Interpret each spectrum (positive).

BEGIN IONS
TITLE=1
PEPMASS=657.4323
101.060 5 C5H9O2+
107.049 6 C7H7O+
149.059 13 C9H9O2+
163.111 17 C11H15O+
205.120 6
219.175 13 C15H23O+
259.169 9 C17H23O2+
260.170 5
267.122 100 C14H19O5+
268.126 21
323.184 99 C18H27O5+
324.187 27
327.227 7
351.248 11
415.173 28 C23H27O7+
416.180 10
433.186 12 C23H29O8+
471.238 20 C27H35O7+ loss of C12H26O
472.244 7
489.242 5
527.299 24 C31H43O7+ loss of C8H18O
528.303 9
END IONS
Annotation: [M+H]+ of C39H60O8; best candidate, uncertain: CC(C)(C)c1cc(CCC(=O)OCC(CO)(CO)COC(=O)CCc2cc(C(C)(C)C)c(O)c(C(C)(C)C)c2)cc(C(C)(C)C)c1O. Class: Benzene and substituted derivatives. Retention 8.3 min.
Candidates for C39H60O8 [M+H]+, with the chance of each: CC(C)(C)c1cc(CCC(=O)OCC(CO)(CO)COC(=O)CCc2cc(C(C)(C)C)c(O)c(C(C)(C)C)c2)cc(C(C)(C)C)c1O 0.64; CC(C)(C)c1cc(CCC(=O)OCC(C)(COC(=O)CCc2cc(C(C)(C)C)c(O)c(C(C)(C)C)c2)C(O)O)cc(C(C)(C)C)c1O 0.07; something else 0.29

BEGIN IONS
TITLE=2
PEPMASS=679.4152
115.090 10
116.068 8
133.084 10
165.120 8
188.971 8
255.068 8 C15H11O4+
259.202 8 C16H28NaO+
267.128 8
274.251 9
285.816 8
329.247 9
349.308 8
351.250 22
366.165 8
375.257 8 C23H35O4+
383.131 8
401.252 8
407.266 8 C20H39O8+
441.356 8
612.947 8
617.493 9
679.416 100 C39H60NaO8+ (precursor)
END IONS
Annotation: [M+Na]+ of C39H60O8; best candidate, uncertain: CC(C)(C)c1cc(CCC(=O)OCC(CO)(CO)COC(=O)CCc2cc(C(C)(C)C)c(O)c(C(C)(C)C)c2)cc(C(C)(C)C)c1O. Class: Benzene and substituted derivatives. This ion alone may not settle the call. Retention 8.3 min.

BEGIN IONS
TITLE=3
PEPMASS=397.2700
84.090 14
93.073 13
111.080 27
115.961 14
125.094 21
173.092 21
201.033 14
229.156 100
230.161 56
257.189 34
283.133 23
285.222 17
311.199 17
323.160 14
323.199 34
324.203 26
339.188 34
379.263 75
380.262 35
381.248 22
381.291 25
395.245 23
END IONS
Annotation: Neutral losses: H2O to 379.263. Ranked ion formulas (unconfirmed): C21H37N2O5+ (74% of fragment height). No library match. Retention 8.7 min.

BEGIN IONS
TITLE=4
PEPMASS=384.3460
95.087 26 C7H11+
97.103 30
98.104 22
100.076 18 C5H10NO+
109.102 29 C8H13+
111.080 25 C7H11O+
111.116 22 C8H15+
112.120 26
114.090 19 C6H12NO+
121.103 19
128.105 38
135.117 58 C10H15+
137.133 20 C10H17+
139.113 22 C9H15O+
149.131 19 C11H17+
184.171 21 C11H22NO+
212.199 19 C13H26NO+ loss of C10H20O2
214.253 19 C14H32N+ loss of C9H14O3
303.304 53 C22H39+ loss of CH7NO3
321.312 49 C22H41O+ loss of CH5NO2
338.341 59 C22H44NO+ loss of CH2O2
382.439 100
END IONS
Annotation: Ion formula probably C23H46NO3+. Retention 8.8 min.
Candidates for C23H45NO3 [M+H]+, with the chance of each: 23-amino-23-oxotricosanoic acid, NC(=O)CCCCCCCCCCCCCCCCCCCCCC(=O)O 0.29; something else 0.71

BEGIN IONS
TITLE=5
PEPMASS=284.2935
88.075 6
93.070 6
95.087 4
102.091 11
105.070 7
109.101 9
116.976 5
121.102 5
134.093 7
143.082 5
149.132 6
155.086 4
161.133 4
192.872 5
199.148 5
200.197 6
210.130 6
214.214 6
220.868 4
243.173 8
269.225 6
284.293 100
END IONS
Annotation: Ion formula probably C18H38NO+. This scan alone may not settle the call. Retention 8.8 min.

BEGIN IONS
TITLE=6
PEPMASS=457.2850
55.011 9
86.094 8
95.092 9
107.972 11
151.072 8
200.200 9
229.122 9
229.161 9
234.041 10
269.227 10 C20H29+ loss of C8H13O3P
289.095 12
294.210 8
299.168 9
320.127 9
324.165 8
345.158 56 C20H26O3P+ loss of C8H16
345.238 8
346.166 22
401.221 100 C24H34O3P+ loss of C4H8
402.224 26
412.338 8
457.286 8 C28H42O3P+ (precursor)
END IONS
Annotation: Ion formula probably C28H42O3P+. This ion alone may not settle the call. Retention 9.0 min.

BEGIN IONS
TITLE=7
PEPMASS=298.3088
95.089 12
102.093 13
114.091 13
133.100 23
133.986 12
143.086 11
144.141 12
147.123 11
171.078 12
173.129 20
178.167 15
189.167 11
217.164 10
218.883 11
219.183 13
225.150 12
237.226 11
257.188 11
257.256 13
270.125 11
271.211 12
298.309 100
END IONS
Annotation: Ion formula probably C19H40NO+. This scan alone may not settle the call. Much of the strong signal is not assigned to this ion. Retention 9.0 min.

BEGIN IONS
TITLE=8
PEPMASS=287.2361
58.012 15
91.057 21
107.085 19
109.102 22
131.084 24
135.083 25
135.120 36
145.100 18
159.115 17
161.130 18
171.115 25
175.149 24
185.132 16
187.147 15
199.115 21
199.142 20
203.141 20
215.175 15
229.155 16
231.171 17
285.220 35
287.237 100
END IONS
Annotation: Composition C20H31O+; not identified further. Much of the strong signal is not assigned to this ion. Retention 9.1 min.

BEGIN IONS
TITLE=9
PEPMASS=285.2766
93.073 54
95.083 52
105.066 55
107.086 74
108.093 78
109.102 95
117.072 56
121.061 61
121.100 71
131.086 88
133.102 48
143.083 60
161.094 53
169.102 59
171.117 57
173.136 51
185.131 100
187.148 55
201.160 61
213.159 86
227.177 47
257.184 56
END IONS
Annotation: Ion formula probably C18H37O2+. This scan alone may not settle the call. Much of the strong signal is not assigned to this ion. Retention 9.2 min.

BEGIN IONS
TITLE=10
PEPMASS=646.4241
113.129 7
123.079 8
137.008 7 C3H5O6+
184.205 7 C12H26N+
207.136 11 C11H20NaO2+
211.150 9 C16H19+
234.147 40
235.164 8 C13H24NaO2+
262.139 12 C13H21NNaO3+
280.151 20 C13H23NNaO4+
283.136 7
321.237 15 C18H34NaO3+
351.243 8
382.461 9
474.274 18
475.310 9 C28H43O6+ loss of C7H18NNaO2
534.304 16 C27H45NNaO8+ loss of C8H16
553.272 7
586.403 24 C33H57NNaO6+ loss of C2H4O2
587.396 7
644.444 10
646.422 100 C35H61NNaO8+ (precursor)
END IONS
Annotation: Ion formula probably C35H61NNaO8+. This scan alone may not settle the call. Retention 9.3 min.

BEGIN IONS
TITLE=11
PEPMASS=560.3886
142.936 7
173.056 8 C9H10NaO2+
177.086 12
179.107 18 C11H15O2+
181.123 9 C11H17O2+
194.131 7
208.132 12
236.126 13
237.115 7
305.249 7
334.125 9 C15H21NNaO6+
336.134 7
347.122 7
388.243 9 C21H35NNaO4+ loss of C10H20O2
446.250 7 C23H37NNaO6+ loss of C8H18
448.264 29 C23H39NNaO6+ loss of C8H16
449.266 9
451.225 11
459.268 9 C25H40NaO6+ loss of C6H15N
495.823 7
558.374 23
560.387 100 C31H55NNaO6+ (precursor)
END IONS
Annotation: Ion formula probably C31H55NNaO6+. This scan alone may not settle the call. Retention 9.3 min.

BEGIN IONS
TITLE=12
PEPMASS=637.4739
223.142 36
232.132 19 C14H18NO2+
251.135 49
269.149 100 C13H21N2O4+
311.158 37
312.157 27
329.164 19
330.173 18
353.205 36 C18H29N2O5+
363.264 66 C21H35N2O3+
364.273 27
381.273 71 C21H37N2O4+
382.268 22
423.283 54 C23H39N2O5+
441.289 40 C24H41O7+ loss of C12H24N2
465.326 24 C27H45O6+ loss of C9H20N2O
477.321 25 C28H45O6+ loss of C8H20N2O
480.333 19 C27H46NO6+ loss of C9H19NO
493.400 22
553.425 55
577.455 28 C34H61N2O5+ loss of C2H4O2
637.476 48 C36H65N2O7+ (precursor)
END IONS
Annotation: Ion formula probably C36H65N2O7+. This ion alone may not settle the call. Retention 9.4 min.

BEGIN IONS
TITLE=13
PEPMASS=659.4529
147.077 8
223.149 16 C17H19+
251.127 8
264.958 9
269.148 17
311.129 9
334.123 10
353.205 13
357.249 15 C20H34N2NaO2+
417.270 15
435.202 10
463.288 11
465.329 12
487.309 11 C26H44N2NaO5+ loss of C10H20O2
547.329 13
548.342 11
578.448 9
579.450 9 C35H60N2NaO3+ loss of CH4O4
599.437 24 C34H60N2NaO5+ loss of C2H4O2
600.445 13
632.938 8
659.457 100 C36H64N2NaO7+ (precursor)
END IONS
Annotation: Likely formula C36H64N2O7 ([M+Na]+, ion C36H64N2NaO7+). This scan alone may not settle the call. Retention 9.4 min.

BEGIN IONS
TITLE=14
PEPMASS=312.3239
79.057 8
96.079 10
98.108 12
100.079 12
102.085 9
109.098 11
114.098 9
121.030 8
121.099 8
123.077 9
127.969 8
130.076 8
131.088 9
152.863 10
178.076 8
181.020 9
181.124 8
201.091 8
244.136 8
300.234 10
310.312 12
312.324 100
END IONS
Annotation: Ion formula probably C20H42NO+. This scan alone may not settle the call. Retention 9.5 min.

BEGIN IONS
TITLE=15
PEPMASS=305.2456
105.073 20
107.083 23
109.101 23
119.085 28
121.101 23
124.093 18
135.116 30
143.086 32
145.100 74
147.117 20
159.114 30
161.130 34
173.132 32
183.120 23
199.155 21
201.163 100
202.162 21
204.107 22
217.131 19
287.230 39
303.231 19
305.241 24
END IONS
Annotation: Composition C20H33O2+; not identified further. Much of the strong signal is not assigned to this ion. Retention 9.5 min.

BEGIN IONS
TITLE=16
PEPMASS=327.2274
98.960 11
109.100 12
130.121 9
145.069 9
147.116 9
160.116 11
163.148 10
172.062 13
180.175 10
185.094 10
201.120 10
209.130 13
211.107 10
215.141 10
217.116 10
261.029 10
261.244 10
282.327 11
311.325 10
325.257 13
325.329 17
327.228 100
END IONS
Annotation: Composition C20H32NaO2+; not identified further. This ion alone may not settle the call. Retention 9.6 min.

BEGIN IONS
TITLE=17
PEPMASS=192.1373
91.055 42 C7H7+ loss of C5H11NO
91.076 13
94.063 10
105.075 5
107.047 9
107.087 9 C8H11+ loss of C4H7NO
118.065 12 C8H8N+ loss of C4H10O
118.090 6
119.048 100 C8H7O+ loss of C4H11N
120.056 11
132.080 10 C9H10N+ loss of C3H8O
134.097 10 C9H12N+ loss of C3H6O
135.040 6
144.075 10
149.094 13 C10H13O+ loss of C2H5N
161.103 8
192.134 28
END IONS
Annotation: Tentatively DEET, CCN(CC)C(=O)c1cccc(C)c1 or a related isomer (C12H17NO, [M+H]+). Class: Benzene and substituted derivatives. Retention 9.6 min.
Candidates for C12H17NO [M+H]+, with the chance of each: DEET, CCN(CC)C(=O)c1cccc(C)c1 0.41; N,N-diethyl-2-methylbenzamide, CCN(CC)C(=O)c1ccccc1C 0.04; something else 0.55

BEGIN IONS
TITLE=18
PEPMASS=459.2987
91.055 18 C7H7+
114.085 17
119.088 15 C9H11+
132.097 15
147.115 32
149.012 18
153.151 15
156.930 14
182.139 15
186.090 14
190.904 14
231.133 15 C13H20NaO2+
235.049 100
236.128 15
283.073 17
291.116 75
292.116 25
346.219 17 C24H28NO+ loss of C4H12NNaO
347.172 88 C20H24N2NaO2+ loss of C8H16
347.341 18
348.179 28
456.341 16
END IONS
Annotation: Ion formula probably C28H40N2NaO2+. This scan alone may not settle the call. Retention 9.6 min.

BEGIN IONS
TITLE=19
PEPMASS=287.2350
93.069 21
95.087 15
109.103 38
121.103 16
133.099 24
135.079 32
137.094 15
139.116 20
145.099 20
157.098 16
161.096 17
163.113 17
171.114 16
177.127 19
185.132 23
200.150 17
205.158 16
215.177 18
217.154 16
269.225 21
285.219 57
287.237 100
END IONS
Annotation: Ion formula probably C20H31O+. Retention 9.6 min.

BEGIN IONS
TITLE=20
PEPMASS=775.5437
99.081 35 C6H11O+
108.086 34
115.075 38 C6H11O2+
117.090 94 C6H13O2+
157.121 50 C9H17O2+
175.133 40 C9H19O3+
186.123 46
233.171 45
313.198 53
331.206 30
389.250 47
390.249 26
445.273 33 C23H42O6P+
447.291 100
448.289 28
505.327 48 C26H50O7P+
563.366 37 C29H56O8P+
564.374 30
619.400 28 C32H60O9P+ loss of C10H20O
679.458 65 C35H68O10P+ loss of C7H12
680.466 33
737.500 52
END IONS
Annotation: Ion formula probably C42H80O10P+. This scan alone may not settle the call. Retention 9.6 min.

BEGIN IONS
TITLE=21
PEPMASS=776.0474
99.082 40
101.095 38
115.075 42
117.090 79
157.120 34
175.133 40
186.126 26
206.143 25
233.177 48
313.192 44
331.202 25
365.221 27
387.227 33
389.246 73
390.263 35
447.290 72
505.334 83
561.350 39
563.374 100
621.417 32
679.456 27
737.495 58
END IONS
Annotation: Fragments with one fitting formula: 99.082 C6H11O+. No confident formula. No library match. Retention 9.7 min.

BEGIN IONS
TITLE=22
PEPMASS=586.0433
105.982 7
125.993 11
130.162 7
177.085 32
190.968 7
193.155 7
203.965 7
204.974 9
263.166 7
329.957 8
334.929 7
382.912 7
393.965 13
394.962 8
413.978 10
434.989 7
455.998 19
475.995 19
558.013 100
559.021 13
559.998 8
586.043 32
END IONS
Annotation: Neutral losses: C2H4 to 558.013. Ranked ion formulas (unconfirmed): C15H23N3NaO16P2+ (92% of fragment height). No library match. Retention 9.8 min.

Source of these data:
Source given for the study: environmental samples
MS platform: maXis
Preparation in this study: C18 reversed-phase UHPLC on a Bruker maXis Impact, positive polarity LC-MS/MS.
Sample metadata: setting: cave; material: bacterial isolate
Data set: Cave Bacteria Metabolic Profiling
